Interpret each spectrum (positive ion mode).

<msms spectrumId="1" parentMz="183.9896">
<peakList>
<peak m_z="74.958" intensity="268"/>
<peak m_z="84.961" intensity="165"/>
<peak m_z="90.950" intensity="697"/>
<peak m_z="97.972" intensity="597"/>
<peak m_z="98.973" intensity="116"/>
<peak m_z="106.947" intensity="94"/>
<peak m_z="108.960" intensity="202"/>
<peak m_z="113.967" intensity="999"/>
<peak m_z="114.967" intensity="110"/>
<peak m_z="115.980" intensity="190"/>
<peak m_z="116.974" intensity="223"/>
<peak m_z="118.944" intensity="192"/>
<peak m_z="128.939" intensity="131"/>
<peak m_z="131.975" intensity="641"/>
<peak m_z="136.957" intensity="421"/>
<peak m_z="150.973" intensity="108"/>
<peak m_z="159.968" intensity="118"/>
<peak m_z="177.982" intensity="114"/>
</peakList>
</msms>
Reads as inorganic or metal-containing ion. Estimated probability 0.80. tR 1.1 min.

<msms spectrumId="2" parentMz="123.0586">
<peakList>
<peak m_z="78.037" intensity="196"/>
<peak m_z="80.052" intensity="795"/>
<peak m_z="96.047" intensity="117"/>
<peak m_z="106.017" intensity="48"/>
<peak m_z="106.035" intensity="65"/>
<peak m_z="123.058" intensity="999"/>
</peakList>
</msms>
Precursor loses HCN to 96.047, HNCO to 80.052, CH3NO to 78.037. tR 1.4 min.

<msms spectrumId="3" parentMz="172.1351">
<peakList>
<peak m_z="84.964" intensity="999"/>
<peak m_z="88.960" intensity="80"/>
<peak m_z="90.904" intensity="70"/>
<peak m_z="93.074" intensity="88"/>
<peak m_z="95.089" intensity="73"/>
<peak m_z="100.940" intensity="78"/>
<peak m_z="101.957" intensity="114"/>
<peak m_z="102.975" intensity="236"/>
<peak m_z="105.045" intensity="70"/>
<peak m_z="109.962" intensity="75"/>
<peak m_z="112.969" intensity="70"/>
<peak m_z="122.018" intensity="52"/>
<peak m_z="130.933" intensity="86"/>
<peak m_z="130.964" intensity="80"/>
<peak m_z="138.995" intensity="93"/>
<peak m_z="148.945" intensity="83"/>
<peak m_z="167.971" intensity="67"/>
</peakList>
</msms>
Reads as inorganic or metal-containing ion. A better scan would help confirm this. Estimated probability 0.78. tR 1.5 min.

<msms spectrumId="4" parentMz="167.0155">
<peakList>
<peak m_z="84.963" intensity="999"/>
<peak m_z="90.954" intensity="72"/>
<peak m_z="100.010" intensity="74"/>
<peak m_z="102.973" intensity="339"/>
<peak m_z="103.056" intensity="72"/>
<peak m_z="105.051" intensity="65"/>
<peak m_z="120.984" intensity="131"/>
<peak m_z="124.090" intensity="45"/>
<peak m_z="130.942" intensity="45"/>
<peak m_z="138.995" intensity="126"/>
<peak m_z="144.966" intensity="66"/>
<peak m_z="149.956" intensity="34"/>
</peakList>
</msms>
Reads as inorganic or metal-containing ion. Estimated probability 0.80. tR 1.6 min.

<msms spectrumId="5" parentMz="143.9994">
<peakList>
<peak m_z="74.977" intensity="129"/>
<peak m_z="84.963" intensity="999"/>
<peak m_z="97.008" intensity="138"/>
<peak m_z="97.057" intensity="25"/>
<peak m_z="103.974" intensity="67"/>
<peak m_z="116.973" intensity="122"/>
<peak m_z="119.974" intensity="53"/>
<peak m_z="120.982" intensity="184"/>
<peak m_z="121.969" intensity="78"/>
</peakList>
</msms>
Reads as inorganic or metal-containing ion. Estimated probability 0.80. tR 1.7 min.

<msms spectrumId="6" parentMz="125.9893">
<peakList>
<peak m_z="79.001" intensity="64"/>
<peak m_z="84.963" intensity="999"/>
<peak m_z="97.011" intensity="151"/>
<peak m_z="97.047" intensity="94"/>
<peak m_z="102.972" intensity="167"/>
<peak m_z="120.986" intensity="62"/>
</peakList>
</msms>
Reads as inorganic or metal-containing ion. Estimated probability 0.80. tR 1.7 min.

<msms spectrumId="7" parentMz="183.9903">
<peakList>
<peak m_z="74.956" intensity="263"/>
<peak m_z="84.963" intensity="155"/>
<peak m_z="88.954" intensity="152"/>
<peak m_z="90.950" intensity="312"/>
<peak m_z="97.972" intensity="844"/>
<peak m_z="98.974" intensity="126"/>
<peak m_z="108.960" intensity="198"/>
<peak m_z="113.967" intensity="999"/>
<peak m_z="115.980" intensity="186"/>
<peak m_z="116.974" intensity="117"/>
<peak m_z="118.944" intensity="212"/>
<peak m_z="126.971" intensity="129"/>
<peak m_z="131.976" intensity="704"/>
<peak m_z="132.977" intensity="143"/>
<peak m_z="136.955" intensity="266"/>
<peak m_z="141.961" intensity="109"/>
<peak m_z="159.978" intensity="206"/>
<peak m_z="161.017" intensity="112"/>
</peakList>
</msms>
Reads as inorganic or metal-containing ion. Estimated probability 0.80. tR 1.7 min.

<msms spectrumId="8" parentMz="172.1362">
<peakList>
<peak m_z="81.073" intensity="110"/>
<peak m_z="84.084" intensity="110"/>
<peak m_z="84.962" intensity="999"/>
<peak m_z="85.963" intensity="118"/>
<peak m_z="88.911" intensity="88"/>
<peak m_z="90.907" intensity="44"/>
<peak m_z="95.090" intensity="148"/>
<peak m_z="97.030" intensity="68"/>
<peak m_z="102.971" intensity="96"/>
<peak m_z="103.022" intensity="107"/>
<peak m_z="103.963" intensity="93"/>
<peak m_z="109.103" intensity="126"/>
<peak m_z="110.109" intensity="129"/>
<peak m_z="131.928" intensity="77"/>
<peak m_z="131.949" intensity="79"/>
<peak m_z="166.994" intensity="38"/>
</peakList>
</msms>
Reads as inorganic or metal-containing ion. A better scan would help confirm this. Estimated probability 0.78. tR 2.0 min.

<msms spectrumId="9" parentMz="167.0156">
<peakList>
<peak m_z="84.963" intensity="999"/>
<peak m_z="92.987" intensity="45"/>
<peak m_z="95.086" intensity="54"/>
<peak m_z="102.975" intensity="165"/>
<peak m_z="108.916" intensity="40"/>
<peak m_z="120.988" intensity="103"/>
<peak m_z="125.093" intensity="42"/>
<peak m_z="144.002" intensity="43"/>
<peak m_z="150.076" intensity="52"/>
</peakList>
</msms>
Reads as inorganic or metal-containing ion. Estimated probability 0.80. tR 2.1 min.

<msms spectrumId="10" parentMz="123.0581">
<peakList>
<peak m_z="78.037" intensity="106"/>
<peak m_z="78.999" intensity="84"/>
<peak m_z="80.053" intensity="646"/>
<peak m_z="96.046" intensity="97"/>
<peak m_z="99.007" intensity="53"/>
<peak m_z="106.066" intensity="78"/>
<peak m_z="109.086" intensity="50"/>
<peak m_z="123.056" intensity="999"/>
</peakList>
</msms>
Precursor loses HNCO to 80.053, CH3NO to 78.037. tR 2.2 min.

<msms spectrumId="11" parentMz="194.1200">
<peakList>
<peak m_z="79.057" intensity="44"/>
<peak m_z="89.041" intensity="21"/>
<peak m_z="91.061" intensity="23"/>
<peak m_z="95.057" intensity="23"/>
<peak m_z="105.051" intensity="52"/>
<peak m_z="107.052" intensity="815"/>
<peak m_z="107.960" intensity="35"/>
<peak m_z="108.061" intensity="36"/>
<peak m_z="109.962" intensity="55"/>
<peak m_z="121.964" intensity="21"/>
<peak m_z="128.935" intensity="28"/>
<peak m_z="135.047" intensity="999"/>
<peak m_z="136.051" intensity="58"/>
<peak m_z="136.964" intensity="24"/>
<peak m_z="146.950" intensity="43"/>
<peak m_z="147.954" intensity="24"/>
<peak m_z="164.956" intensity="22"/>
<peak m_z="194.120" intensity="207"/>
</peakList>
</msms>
Ion formula probably C11H16NO2+. A better scan would help confirm this. Some main peaks are unassigned, so the spectrum may be mixed. tR 2.2 min.

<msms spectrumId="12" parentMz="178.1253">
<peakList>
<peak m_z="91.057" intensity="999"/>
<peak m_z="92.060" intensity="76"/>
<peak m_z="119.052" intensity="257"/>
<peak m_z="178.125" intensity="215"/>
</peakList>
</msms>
Precursor loses C3H9N to 119.052. Tentative formulas, best first: C8H20NOS+ 0.48. tR 2.2 min.

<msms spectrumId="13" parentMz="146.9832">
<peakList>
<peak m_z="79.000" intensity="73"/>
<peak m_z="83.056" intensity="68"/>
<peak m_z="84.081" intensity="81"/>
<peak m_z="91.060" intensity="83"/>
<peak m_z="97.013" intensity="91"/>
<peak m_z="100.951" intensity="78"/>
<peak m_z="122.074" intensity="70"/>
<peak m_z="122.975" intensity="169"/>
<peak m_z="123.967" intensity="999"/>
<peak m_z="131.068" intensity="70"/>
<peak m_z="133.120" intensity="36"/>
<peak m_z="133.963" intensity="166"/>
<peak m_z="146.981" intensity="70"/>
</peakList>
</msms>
Reads as inorganic or metal-containing ion. A better scan would help confirm this. Estimated probability 0.56. tR 2.3 min.

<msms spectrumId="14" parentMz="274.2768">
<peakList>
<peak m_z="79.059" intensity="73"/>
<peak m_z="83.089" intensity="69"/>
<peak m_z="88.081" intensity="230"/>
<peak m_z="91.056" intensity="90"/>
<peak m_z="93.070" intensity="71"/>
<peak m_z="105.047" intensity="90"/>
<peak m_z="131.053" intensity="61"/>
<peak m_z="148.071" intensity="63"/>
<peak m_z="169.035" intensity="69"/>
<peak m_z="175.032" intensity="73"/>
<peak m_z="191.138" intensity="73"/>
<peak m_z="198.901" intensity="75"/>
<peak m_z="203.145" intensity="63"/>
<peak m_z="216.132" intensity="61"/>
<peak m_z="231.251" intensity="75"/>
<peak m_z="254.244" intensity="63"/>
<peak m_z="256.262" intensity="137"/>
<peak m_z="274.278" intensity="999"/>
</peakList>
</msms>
Ion formula probably C16H36NO2+. A better scan would help confirm this. tR 2.5 min.

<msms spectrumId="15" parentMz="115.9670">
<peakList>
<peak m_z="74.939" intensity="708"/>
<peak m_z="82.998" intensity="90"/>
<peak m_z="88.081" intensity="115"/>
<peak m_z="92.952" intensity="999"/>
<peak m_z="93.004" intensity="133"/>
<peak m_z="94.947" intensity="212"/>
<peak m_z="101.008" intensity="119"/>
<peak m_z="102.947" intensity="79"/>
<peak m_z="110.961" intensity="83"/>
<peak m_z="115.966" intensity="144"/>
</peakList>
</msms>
Reads as inorganic or metal-containing ion. Estimated probability 0.80. tR 2.9 min.

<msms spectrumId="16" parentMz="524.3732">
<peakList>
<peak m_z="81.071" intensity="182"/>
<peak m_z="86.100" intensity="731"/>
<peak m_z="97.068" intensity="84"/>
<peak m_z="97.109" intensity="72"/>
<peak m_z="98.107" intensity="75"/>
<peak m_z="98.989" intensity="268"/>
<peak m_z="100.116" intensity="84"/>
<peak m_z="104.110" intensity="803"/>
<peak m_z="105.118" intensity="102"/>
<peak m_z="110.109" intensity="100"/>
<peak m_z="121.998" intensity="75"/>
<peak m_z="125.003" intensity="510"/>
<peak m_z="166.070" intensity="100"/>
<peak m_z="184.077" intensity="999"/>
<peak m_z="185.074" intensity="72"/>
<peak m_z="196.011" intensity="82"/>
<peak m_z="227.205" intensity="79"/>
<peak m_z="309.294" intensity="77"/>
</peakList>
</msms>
Ion formula C26H55NO7P+; adduct and structure open. A better scan would help confirm this. Estimated probability 0.97. tR 2.9 min.
Peak assignments: m/z 184.077 C12H10NO+; m/z 81.071 C6H9+

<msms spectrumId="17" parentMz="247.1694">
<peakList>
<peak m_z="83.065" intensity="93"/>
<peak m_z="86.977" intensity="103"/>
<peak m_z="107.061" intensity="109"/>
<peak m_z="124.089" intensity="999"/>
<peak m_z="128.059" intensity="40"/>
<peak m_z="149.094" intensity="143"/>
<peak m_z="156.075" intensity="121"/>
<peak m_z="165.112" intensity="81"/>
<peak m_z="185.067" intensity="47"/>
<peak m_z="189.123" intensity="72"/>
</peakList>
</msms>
Ion formula probably C16H23O2+. Estimated probability 0.68. tR 3.1 min.

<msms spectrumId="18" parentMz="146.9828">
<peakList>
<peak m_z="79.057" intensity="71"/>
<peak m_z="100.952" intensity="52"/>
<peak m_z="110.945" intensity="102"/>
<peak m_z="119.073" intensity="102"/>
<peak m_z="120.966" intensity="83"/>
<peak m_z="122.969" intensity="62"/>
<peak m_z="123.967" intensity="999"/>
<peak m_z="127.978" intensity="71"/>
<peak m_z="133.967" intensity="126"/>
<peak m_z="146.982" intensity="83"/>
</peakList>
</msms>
Reads as inorganic or metal-containing ion. Estimated probability 0.80. tR 3.4 min.

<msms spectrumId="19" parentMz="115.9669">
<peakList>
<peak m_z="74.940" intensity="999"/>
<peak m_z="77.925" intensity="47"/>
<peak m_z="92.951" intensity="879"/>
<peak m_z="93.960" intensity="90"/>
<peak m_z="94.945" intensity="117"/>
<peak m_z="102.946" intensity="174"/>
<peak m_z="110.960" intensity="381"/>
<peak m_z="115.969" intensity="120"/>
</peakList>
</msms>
Reads as inorganic or metal-containing ion. Estimated probability 0.80. tR 3.5 min.

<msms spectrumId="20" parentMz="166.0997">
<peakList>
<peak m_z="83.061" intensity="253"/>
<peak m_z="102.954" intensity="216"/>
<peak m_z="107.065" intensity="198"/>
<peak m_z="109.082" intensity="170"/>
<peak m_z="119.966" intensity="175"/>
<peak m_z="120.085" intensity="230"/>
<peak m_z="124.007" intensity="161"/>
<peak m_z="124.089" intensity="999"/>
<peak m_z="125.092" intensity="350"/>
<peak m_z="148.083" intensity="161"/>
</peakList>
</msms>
Ion formula probably C8H12N3O+. A better scan would help confirm this. Some main peaks are unassigned, so the spectrum may be mixed. tR 3.8 min.

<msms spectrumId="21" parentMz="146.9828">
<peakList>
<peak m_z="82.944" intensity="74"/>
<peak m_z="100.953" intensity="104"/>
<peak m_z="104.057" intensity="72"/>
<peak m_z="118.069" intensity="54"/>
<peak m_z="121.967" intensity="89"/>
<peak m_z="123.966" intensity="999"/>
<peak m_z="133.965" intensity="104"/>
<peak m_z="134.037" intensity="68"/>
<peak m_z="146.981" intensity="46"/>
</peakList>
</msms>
Reads as inorganic or metal-containing ion. Estimated probability 0.80. tR 3.9 min.

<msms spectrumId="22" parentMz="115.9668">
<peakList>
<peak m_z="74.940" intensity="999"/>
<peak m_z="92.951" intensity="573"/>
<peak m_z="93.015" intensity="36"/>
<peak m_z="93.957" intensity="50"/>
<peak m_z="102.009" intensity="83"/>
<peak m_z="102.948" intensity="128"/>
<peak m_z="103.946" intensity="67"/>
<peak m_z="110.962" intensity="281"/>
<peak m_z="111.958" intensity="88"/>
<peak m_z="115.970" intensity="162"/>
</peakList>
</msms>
Reads as inorganic or metal-containing ion. Estimated probability 0.80. tR 4.0 min.

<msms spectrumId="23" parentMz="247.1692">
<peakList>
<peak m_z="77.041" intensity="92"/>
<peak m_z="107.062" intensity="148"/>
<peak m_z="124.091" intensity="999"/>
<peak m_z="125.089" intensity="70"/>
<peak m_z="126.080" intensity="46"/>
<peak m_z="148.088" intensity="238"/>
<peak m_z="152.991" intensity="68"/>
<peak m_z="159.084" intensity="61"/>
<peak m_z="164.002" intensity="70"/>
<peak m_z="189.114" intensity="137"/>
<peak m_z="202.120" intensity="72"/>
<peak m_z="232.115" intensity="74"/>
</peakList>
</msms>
Ion formula C12H19N6+; adduct and structure open. A better scan would help confirm this. Some main peaks are unassigned, so the spectrum may be mixed. tR 4.1 min.

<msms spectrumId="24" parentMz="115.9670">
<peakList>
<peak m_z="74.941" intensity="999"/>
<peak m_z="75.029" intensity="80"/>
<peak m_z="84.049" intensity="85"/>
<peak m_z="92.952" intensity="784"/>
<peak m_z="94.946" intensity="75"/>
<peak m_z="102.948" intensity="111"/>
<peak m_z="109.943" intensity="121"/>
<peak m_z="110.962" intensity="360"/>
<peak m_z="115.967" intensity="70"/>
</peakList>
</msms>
Reads as inorganic or metal-containing ion. Estimated probability 0.80. tR 4.6 min.

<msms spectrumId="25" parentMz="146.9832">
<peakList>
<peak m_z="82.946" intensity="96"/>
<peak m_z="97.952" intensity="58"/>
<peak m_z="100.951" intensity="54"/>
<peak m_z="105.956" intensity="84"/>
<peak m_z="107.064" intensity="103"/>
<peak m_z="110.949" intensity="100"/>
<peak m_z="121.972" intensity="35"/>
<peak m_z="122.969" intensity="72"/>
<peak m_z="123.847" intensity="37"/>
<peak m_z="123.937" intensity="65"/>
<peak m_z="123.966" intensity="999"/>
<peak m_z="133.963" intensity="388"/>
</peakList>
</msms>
Reads as inorganic or metal-containing ion. Estimated probability 0.80. tR 4.7 min.

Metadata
Listed for the study as a whole: Mus musculus, Leishmania major
MS platform: maXis
Dataset: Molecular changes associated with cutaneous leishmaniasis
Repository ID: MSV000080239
